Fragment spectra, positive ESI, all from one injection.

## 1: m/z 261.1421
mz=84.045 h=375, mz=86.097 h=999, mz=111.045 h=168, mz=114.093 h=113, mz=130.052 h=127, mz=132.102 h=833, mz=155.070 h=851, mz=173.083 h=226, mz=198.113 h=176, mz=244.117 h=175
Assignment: Tentatively gamma-Glutamylleucine, CC(C)CC(NC(=O)CCC(N)C(=O)O)C(=O)O or a related isomer (C11H20N2O5, [M+H]+). (p = 0.52). tR 68 s.
Peaks: 84.045 C4H6NO+; 86.097 C5H12N+; 111.045 C6H7O2+; 114.093 C6H12NO+; 132.102 C6H14NO2+; 198.113 C10H16NO3+; 244.117 C11H18NO5+

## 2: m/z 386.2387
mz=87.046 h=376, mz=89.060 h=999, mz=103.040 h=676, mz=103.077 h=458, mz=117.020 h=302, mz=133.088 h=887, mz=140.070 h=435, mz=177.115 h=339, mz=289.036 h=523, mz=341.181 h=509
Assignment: Tentative composition C16H36NO9+. The call may need more than this one scan. (p = 0.53). tR 113 s.
Peaks: 87.046 C4H7O2+; 89.060 C4H9O2+; 103.040 C4H7O3+; 103.077 C5H11O2+; 117.020 C4H5O4+; 341.181 C14H29O9+

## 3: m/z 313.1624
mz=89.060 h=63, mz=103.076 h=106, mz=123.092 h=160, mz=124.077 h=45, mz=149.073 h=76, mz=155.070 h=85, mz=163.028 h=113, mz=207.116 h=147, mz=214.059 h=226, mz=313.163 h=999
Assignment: Tentative composition C15H22N4NaO2+. This ion alone may not settle the call. (p = 0.64). tR 208 s.
Peaks: 103.076 C5H11O2+; 123.092 C7H11N2+; 124.077 C7H10NO+; 214.059 C9H9N3NaO2+; 313.163 C15H22N4NaO2+ precursor

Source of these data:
Sample origin: Homo sapiens
Mass spectrometer: Q Exactive
Study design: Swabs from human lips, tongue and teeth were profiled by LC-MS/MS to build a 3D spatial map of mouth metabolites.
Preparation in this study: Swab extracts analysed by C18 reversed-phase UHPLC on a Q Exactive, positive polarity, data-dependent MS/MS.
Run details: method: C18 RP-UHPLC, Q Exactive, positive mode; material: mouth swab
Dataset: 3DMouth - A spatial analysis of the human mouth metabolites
Tags: Human, Swab, Mouth, Teeth
